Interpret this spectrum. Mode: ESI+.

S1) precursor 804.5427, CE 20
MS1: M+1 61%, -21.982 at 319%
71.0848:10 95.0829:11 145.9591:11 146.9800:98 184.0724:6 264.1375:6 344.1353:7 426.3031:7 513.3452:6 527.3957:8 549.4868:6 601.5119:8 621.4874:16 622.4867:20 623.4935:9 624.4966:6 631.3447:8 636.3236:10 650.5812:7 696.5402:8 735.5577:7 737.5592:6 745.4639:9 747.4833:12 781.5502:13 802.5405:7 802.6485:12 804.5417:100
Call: A weak lead: PC O-36:5;O, C44H80NO8P, [M+Na]+. Confidence 0.60. RT 20.8 min.
Assigned peaks: 71.0848: C5H11+; 146.9800: C2H5NaO4P+; 344.1353: C17H24NNaO3P+; 601.5119: C37H70NaO4+; 650.5812: C42H77NNaO2+; 696.5402: C42H76NNaO3P+; 804.5417: precursor

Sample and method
Species: Homo sapiens
Instrument: Bruker TIMS tof MS
Extract: FASP residue (concentrate)
Material: urine
Sample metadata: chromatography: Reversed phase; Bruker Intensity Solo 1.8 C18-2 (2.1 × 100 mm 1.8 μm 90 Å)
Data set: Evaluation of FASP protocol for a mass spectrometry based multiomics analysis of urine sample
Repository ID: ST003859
